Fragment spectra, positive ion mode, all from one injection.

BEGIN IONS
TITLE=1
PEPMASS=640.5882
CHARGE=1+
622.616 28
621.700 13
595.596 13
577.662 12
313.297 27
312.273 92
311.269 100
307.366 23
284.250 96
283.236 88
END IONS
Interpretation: Ion formula probably C39H78NO5+. Much of the strong signal is not assigned to this ion. Observed at 60.1 min.

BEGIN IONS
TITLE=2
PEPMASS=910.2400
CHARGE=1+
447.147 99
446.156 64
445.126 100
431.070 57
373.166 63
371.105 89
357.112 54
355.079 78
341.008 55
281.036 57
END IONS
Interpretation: Likely siloxane background ion. This scan alone may not settle the call. Estimated probability 0.93. Observed at 58.3 min.

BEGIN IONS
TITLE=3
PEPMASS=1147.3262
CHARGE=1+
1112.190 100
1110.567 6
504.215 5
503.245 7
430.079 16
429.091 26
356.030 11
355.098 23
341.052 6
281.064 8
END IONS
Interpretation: Ion formula probably C54H60NaO26+. Much of the strong signal is not assigned to this ion. Observed at 58.9 min.

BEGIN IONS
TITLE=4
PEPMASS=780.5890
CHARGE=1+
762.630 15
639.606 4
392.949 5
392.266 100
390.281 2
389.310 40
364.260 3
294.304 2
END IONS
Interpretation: Ion formula probably C45H83NO7P+. Observed at 60.1 min.

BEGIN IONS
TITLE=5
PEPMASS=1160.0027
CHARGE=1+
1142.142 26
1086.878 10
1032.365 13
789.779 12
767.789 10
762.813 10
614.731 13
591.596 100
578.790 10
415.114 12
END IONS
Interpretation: Ion formula probably C70H136NaO10+. Another ion of the same compound would help confirm this. Observed at 59.8 min.

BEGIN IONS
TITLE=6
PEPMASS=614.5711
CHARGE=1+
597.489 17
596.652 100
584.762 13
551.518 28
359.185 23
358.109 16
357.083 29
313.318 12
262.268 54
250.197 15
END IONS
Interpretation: Ion formula probably C37H76NO5+. Much of the strong signal is not assigned to this ion. Observed at 59.7 min.

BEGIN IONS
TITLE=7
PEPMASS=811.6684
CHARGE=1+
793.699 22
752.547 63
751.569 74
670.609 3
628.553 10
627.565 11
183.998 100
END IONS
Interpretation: Ion formula probably C45H93N2NaO6P+. This scan alone may not settle the call. Much of the strong signal is not assigned to this ion. Observed at 60.1 min.

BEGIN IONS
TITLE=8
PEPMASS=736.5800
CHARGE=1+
736.571 4
185.973 14
184.976 30
183.964 100 C2H3NO7P+
END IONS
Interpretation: A weak lead: PC O-32:0;O, C40H82NO8P, [M+H]+. This scan alone may not settle the call. Estimated probability 0.77. Observed at 58.4 min.

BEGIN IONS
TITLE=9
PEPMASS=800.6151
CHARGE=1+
782.807 3
757.560 46 C42H80NO8P+•
756.597 8
741.561 4
740.481 4
677.694 6
659.620 28
658.620 9
657.606 7
184.001 100 C3H7NO6P+
END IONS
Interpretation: A weak lead: PE 40:2, C45H86NO8P, [M+H]+. This scan alone may not settle the call. Estimated probability 0.65. Observed at 58.3 min.

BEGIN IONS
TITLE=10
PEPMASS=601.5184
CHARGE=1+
601.520 100 C39H69O4+ precursor
545.495 22 C36H65O3+ (loss of C3H4O)
264.269 31
263.242 21
262.253 29
135.117 25 C10H15+
123.117 24 C9H15+
121.101 29 C9H13+
109.102 42 C8H13+
95.086 56 C7H11+
END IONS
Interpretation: Ion C39H69O4+, likely [M+H-H2O]+ of C39H70O5; structure open. Estimated probability 0.83. Observed at 58.3 min.

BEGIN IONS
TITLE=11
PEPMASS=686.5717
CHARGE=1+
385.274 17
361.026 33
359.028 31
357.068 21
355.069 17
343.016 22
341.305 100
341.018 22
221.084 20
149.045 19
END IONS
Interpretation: The ion is C43H76NO5+. Observed at 59.8 min.

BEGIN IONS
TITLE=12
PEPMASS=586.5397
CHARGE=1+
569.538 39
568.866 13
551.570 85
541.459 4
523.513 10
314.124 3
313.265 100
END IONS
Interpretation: Ion formula probably C35H72NO5+. Much of the strong signal is not assigned to this ion. Observed at 59.6 min.

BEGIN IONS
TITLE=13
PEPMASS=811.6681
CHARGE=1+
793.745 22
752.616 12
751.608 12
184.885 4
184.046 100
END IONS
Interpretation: Ion formula probably C47H92N2O6P+. Another ion of the same compound would help confirm this. Much of the strong signal is not assigned to this ion. Observed at 59.0 min.

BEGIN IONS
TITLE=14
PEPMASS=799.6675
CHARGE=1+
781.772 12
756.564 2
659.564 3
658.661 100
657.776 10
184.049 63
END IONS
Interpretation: Probably PE-Cer 44:2;O2, C46H91N2O6P, as [M+H]+. Estimated probability 0.72. Observed at 60.1 min.

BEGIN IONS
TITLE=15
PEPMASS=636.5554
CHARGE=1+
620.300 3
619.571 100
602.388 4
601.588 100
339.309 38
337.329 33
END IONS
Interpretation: Likely inorganic or metal-containing ion. Estimated probability 0.80. Observed at 58.3 min.

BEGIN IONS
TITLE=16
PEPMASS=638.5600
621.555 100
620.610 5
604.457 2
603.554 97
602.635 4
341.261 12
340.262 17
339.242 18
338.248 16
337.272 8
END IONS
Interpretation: Likely inorganic or metal-containing ion. Estimated probability 0.80. Observed at 58.4 min.

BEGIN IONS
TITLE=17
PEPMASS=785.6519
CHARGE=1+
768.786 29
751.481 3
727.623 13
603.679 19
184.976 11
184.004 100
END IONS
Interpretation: Ion formula probably C45H90N2O6P+. Observed at 59.0 min.

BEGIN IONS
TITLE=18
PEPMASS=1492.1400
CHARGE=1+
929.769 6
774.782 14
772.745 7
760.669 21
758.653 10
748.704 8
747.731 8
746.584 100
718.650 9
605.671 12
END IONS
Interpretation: Ion formula probably C82H161N2O16P2+. Another ion of the same compound would help confirm this. Much of the strong signal is not assigned to this ion. Observed at 58.3 min.

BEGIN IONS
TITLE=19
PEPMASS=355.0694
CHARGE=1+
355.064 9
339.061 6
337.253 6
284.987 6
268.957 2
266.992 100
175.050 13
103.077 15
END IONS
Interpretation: Likely siloxane background ion. This scan alone may not settle the call. Estimated probability 0.93. Observed at 59.2 min.

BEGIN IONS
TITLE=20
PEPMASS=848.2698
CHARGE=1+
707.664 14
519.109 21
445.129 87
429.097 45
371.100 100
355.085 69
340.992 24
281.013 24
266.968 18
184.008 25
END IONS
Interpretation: Likely siloxane background ion. This scan alone may not settle the call. Estimated probability 0.93. Observed at 58.6 min.

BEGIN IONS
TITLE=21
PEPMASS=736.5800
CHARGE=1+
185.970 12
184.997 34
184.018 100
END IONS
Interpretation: Ion formula probably C40H83NO8P+. This scan alone may not settle the call. Much of the strong signal is not assigned to this ion. Observed at 59.5 min.

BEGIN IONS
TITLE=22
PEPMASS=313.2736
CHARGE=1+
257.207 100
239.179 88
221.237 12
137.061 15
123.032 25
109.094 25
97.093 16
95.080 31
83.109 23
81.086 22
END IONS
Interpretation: Ion formula probably C19H37O3+. Much of the strong signal is not assigned to this ion. Observed at 59.7 min.

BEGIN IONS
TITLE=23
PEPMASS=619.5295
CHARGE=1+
619.530 100 C39H71O5+ precursor
601.519 58 C39H69O4+ (loss of H2O)
545.494 81 C36H65O3+ (loss of C3H6O2)
527.482 87 C36H63O2+ (loss of C3H8O3)
135.117 25 C10H15+
123.117 30 C9H15+
121.101 31 C9H13+
109.101 48 C8H13+
97.101 33 C7H13+
95.086 61 C7H11+
END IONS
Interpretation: Ion C39H71O5+, likely [M+H]+ of C39H70O5; structure open. Estimated probability 0.84. Observed at 58.5 min.

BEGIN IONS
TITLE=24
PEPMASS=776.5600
758.576 17
733.552 9 C44H78O6P+ (loss of HNCO)
732.543 4
635.572 4
393.096 3
392.267 100
390.270 3
385.264 31
184.993 4
184.024 15
END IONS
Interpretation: Ion formula probably C45H79NO7P+. This scan alone may not settle the call. Estimated probability 0.83. Observed at 58.3 min.

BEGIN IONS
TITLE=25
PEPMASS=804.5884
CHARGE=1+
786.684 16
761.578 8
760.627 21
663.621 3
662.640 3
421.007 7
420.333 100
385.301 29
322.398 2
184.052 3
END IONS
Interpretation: The ion is C47H83NO7P+. This scan alone may not settle the call. Observed at 59.6 min.

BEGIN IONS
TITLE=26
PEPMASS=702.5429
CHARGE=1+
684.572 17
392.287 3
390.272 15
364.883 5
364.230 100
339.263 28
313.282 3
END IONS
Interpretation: The ion is C39H77NO7P+. Likely class: Glycerophospholipids. This scan alone may not settle the call. Estimated probability 0.97. Observed at 59.3 min.

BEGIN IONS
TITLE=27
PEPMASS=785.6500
767.723 19
727.528 4
726.584 97 C42H81NO6P+ (loss of C3H9N)
725.582 63 C43H82O6P+ (loss of C2H8N2)
602.576 14
601.612 8
184.089 100
END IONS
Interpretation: Ion formula probably C45H90N2O6P+. This scan alone may not settle the call. Estimated probability 0.60. Observed at 59.7 min.

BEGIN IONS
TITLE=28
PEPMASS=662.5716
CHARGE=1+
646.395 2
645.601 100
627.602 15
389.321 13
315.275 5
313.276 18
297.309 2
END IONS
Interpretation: Ion formula probably C41H76NO5+. This scan alone may not settle the call. Much of the strong signal is not assigned to this ion. Observed at 59.7 min.

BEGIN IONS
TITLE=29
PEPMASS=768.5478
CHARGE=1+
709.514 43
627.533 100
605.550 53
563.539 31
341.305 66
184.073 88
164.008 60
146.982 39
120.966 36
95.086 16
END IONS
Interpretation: Small ions: 95.086 C7H11+. Observed at 59.2 min.

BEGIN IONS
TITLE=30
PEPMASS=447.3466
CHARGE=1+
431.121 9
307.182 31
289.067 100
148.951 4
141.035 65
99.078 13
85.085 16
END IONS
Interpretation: Ion formula probably C28H47O4+. This scan alone may not settle the call. Much of the strong signal is not assigned to this ion. Observed at 59.5 min.

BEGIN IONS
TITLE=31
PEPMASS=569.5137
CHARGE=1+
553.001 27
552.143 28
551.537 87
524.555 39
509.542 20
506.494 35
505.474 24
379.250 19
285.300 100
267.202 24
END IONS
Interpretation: Ion formula probably C35H69O5+. This scan alone may not settle the call. Much of the strong signal is not assigned to this ion. Observed at 59.8 min.

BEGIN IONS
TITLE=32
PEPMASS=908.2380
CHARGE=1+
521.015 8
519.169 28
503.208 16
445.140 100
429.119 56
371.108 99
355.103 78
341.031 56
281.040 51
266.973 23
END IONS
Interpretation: Likely siloxane background ion. This scan alone may not settle the call. Estimated probability 0.93. Observed at 58.3 min.

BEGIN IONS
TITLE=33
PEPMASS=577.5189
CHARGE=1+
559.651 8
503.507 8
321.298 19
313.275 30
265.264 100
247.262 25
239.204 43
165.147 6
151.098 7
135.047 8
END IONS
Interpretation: The ion is C37H69O4+. This scan alone may not settle the call. Observed at 60.0 min.

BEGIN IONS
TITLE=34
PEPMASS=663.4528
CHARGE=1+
607.392 15 C38H56O4P+ (loss of C4H8)
551.328 66 C34H48O4P+
495.266 100 C30H40O4P+
439.204 14 C26H32O4P+
END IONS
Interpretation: Likely Tris(2,4-di-tert-butylphenyl)phosphate, CC(C)(C)c1ccc(OP(=O)(Oc2ccc(C(C)(C)C)cc2C(C)(C)C)Oc2ccc(C(C)(C)C)cc2C(C)(C)C)c(C(C)(C)C)c1 (C42H63O4P, [M+H]+). Likely class: Organic phosphoric acids and derivatives. Estimated probability 0.80. Observed at 59.1 min.
Structure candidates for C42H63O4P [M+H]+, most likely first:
  0.80 Tris(2,4-di-tert-butylphenyl)phosphate, CC(C)(C)c1ccc(OP(=O)(Oc2ccc(C(C)(C)C)cc2C(C)(C)C)Oc2ccc(C(C)(C)C)cc2C(C)(C)C)c(C(C)(C)C)c1
  0.04 tris(3,5-ditert-butylphenyl) phosphate, CC(C)(C)c1cc(OP(=O)(Oc2cc(C(C)(C)C)cc(C(C)(C)C)c2)Oc2cc(C(C)(C)C)cc(C(C)(C)C)c2)cc(C(C)(C)C)c1
  0.16 none of these

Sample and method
Organism: Mus musculus
Mass spectrometer: LTQ Orbitrap Velos
Preparation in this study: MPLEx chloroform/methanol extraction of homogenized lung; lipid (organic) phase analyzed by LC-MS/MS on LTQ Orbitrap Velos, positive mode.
Material: lung
Time: 7 days
Method: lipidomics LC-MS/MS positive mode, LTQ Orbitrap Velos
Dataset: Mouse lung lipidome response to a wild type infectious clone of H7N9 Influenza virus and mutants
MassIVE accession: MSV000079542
